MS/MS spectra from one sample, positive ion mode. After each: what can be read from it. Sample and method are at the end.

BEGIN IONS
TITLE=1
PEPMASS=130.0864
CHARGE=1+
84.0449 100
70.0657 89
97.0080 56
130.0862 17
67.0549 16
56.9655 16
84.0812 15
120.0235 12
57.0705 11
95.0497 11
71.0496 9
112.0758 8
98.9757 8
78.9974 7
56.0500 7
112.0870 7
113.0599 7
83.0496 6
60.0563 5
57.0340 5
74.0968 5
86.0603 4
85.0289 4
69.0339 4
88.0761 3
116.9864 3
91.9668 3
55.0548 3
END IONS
Tentatively Pipecolic acid, O=C(O)C1CCCCN1 (C6H11NO2, [M+H]+). This scan alone may not settle the call. RT = 0.3 min.
Peaks:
- 130.0862: C6H12NO2+ (precursor)
- 113.0599: C6H9O2+ (loss of NH3)
- 112.0758: C6H10NO+ (loss of H2O)
- 95.0497: C6H7O+ (loss of H2O + NH3)
- 86.0603: C4H8NO+ (loss of C2H4O)
- 84.0812: C5H10N+ (loss of CH2O2)
- 84.0449: C4H6NO+ (loss of C2H6O)
- 83.0496: C5H7O+ (loss of CH5NO)
- 74.0968: C4H12N+ (loss of C2O2)
- 71.0496: C4H7O+ (loss of C2H5NO)
- 70.0657: C4H8N+ (loss of C2H4O2)
- 67.0549: C5H7+ (loss of CH5NO2)
- 57.0705: C4H9+ (loss of C2H3NO2)
- 57.0340: C3H5O+ (loss of C3H7NO)
- 56.0500: C3H6N+ (loss of C3H6O2)
Possible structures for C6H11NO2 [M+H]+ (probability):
- Pipecolic acid, O=C(O)C1CCCCN1 (0.65)
- none of these (0.35)

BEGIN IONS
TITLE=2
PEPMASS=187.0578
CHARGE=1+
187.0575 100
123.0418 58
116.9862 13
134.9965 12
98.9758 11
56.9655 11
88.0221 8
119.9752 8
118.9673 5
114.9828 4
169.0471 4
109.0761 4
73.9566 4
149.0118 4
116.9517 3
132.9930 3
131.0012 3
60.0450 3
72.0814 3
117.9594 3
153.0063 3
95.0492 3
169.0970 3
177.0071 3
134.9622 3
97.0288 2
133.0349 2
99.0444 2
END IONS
Ion formula C6H12NaO5+; adduct and structure open. This ion alone may not settle the call. RT = 0.3 min

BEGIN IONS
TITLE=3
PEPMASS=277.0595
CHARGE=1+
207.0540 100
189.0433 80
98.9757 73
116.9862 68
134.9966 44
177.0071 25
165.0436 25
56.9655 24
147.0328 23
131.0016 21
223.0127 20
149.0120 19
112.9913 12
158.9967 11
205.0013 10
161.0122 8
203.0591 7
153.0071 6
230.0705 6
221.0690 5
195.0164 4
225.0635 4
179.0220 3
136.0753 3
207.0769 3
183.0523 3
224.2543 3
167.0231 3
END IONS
Probably not a sample metabolite as such: calcium adduct ion, CaC9H17O7+. RT = 0.3 min

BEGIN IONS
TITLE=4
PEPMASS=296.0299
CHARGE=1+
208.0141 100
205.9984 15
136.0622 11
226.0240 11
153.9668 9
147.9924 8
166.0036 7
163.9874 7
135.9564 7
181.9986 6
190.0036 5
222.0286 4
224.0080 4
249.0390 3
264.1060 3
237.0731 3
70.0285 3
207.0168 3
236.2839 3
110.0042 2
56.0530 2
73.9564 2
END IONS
Small ions: 136.0622 C5H6N5+. Formula candidates: C5H16NO9P2+ 0.35; C7H16KNO7P+ 0.35. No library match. RT = 0.3 min

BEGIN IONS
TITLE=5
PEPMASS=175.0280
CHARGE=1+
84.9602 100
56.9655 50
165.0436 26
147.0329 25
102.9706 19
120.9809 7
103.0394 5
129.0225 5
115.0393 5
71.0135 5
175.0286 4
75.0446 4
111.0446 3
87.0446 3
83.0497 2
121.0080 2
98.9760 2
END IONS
Probably not a sample metabolite as such: calcium adduct ion, CaC5H11O4+. RT = 0.3 min

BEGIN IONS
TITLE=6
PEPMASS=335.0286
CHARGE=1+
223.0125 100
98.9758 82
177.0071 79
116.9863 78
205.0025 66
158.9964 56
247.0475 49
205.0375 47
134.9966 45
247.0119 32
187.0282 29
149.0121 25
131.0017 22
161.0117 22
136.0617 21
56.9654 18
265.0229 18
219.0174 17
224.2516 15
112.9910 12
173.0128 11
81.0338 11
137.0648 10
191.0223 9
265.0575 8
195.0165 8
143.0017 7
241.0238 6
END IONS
Probably not a sample metabolite as such: calcium adduct ion, CaC11H14NO7Na+. RT = 0.3 min

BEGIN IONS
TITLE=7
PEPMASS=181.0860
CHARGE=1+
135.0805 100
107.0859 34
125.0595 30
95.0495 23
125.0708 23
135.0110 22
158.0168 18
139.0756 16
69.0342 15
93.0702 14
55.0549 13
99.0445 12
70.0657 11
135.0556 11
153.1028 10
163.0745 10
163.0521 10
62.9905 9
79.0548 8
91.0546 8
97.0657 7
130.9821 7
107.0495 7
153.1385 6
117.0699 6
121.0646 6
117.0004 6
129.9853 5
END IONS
Mass differences fit H2O to 163.0745, C2H2O to 139.0756, CH2O2 to 135.0805, C2H2O3 to 107.0859. Small ions: 135.0805 C9H11O+, 125.0708 C6H9N2O+, 125.0595 C7H9O2+, 121.0646 C8H9O+, 117.0699 C9H9+, 107.0859 C8H11+, 107.0495 C7H7O+, 99.0445 C5H7O2+, 95.0495 C6H7O+, 93.0702 C7H9+, 91.0546 C7H7+, 79.0548 C6H7+, 70.0657 C4H8N+, 69.0342 C4H5O+. Formula: undetermined. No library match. RT = 0.3 min

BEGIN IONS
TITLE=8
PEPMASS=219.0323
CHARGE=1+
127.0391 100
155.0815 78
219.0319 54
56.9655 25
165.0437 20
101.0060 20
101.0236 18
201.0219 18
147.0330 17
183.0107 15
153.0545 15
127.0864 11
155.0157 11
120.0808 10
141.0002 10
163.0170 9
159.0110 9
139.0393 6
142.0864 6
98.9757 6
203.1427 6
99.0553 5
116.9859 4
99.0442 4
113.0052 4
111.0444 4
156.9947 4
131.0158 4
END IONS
Ion formula probably C8H11O5S+. RT = 0.3 min.
Peaks:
- 219.0319: C8H11O5S+ (precursor)
- 201.0219: C8H9O4S+ (loss of H2O)
- 183.0107: C8H7O3S+ (loss of 2 H2O)
- 159.0110: C6H7O3S+ (loss of C2H4O2)
- 155.0157: C7H7O2S+ (loss of CH2O2 + H2O)
- 153.0545: C8H9O3+ (loss of H2O2S)
- 141.0002: C6H5O2S+ (loss of C2H6O3)
- 139.0393: C7H7O3+ (loss of CH4O2S)
- 127.0391: C6H7O3+ (loss of C2H4O2S)
- 113.0052: C5H5OS+
- 111.0444: C6H7O2+
- 101.0236: C4H5O3+
- 101.0060: C4H5OS+
- 99.0442: C5H7O2+
- 98.9757: H3O4S+

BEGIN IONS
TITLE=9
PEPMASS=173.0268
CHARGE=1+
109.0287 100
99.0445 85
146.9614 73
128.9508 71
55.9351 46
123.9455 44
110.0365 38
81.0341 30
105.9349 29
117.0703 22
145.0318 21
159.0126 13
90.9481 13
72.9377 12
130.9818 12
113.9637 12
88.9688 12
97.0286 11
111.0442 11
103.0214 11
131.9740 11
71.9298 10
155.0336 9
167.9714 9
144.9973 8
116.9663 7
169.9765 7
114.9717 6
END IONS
Ion formula probably C7H9O3S+. Some main peaks are unassigned, so the spectrum may be mixed. RT = 0.4 min

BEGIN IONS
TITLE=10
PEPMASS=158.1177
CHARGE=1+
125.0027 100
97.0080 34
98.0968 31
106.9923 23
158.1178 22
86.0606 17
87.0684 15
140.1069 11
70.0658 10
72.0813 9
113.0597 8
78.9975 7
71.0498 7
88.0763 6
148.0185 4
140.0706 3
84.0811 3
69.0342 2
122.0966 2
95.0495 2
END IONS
Ion formula probably C8H16NO2+. Some main peaks are unassigned, so the spectrum may be mixed. RT = 0.4 min

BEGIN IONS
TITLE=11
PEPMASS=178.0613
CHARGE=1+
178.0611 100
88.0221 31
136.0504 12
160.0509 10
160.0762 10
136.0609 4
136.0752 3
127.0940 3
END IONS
Ion formula probably C8H8N3O2+. RT = 0.4 min

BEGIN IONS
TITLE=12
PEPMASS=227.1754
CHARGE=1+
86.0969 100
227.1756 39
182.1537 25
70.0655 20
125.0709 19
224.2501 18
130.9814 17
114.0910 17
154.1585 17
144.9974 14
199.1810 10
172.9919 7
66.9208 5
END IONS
Ion C12H23N2O2+, likely [M+H]+ of C12H22N2O2; structure open. Class: Carboxylic acids and derivatives. RT = 0.5 min.
Peaks:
- 227.1756: C12H23N2O2+ (precursor)
- 199.1810: C11H23N2O+ (loss of CO)
- 182.1537: C11H20NO+ (loss of CH3NO)
- 154.1585: C10H20N+ (loss of C2H3NO2)
- 125.0709: C6H9N2O+
- 114.0910: C6H12NO+
- 86.0969: C5H12N+
- 70.0655: C4H8N+
Possible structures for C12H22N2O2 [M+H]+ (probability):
- Cyclo(L-leucyl-leucyl), CC(C)CC1NC(=O)C(CC(C)C)NC1=O (0.44)
- Cyclo-(Leu-Ile), CCC(C)C1N=C(O)C(CC(C)C)N=C1O (0.10)
- cyclo(L-isoleucyl-isoleucyl), CCC(C)C1NC(=O)C(C(C)CC)NC1=O (0.06)
- none of these (0.40)

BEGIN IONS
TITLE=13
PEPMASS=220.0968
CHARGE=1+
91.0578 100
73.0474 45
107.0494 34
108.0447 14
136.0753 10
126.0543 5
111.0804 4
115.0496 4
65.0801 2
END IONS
Ion formula C12H14NO3+; adduct and structure open. Some main peaks are unassigned, so the spectrum may be mixed. RT = 0.5 min

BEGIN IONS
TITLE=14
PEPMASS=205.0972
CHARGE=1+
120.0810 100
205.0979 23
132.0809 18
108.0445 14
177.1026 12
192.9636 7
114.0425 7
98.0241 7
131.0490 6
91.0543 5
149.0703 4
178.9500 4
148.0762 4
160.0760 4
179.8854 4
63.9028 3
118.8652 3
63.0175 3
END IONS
[M+H]+ of C11H12N2O2; a weak lead is O=C1CNC(=O)C(Cc2ccccc2)N1 or something close to it. Class: Carboxylic acids and derivatives. RT = 0.6 min.
Peaks:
- 205.0979: C11H13N2O2+ (precursor)
- 177.1026: C10H13N2O+ (loss of CO)
- 149.0703: C8H9N2O+ (loss of C3H4O)
- 132.0809: C9H10N+ (loss of C2H3NO2)
- 131.0490: C9H7O+ (loss of C2H6N2O)
- 120.0810: C8H10N+ (loss of C3H3NO2)
- 108.0445: C6H6NO+ (loss of C5H7NO)
- 98.0241: C4H4NO2+
- 91.0543: C7H7+
Possible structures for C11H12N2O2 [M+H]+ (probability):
- O=C1CNC(=O)C(Cc2ccccc2)N1 (0.56)
- none of these (0.44)

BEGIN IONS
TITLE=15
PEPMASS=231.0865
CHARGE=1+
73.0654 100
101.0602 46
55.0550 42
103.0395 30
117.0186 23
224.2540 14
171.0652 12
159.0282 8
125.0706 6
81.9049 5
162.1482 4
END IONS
Ion formula probably C10H15O6+. RT = 0.8 min.
Peaks:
- 171.0652: C8H11O4+ (loss of C2H4O2)
- 159.0282: C6H7O5+ (loss of C4H8O)
- 117.0186: C4H5O4+
- 103.0395: C4H7O3+
- 101.0602: C5H9O2+
- 73.0654: C4H9O+
- 55.0550: C4H7+

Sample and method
Organisms in the study include: Botrytis cinerea, Bacillus subtilis
Instrument: Q Exactive HF
Preparation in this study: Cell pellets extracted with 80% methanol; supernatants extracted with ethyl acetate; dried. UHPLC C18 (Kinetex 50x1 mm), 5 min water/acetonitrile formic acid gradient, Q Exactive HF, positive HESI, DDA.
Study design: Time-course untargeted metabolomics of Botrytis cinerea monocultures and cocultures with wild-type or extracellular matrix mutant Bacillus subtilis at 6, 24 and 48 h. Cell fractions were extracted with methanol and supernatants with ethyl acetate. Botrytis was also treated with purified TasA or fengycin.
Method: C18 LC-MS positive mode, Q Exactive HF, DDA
Data set: Botrytis-Bacillus - Interaction
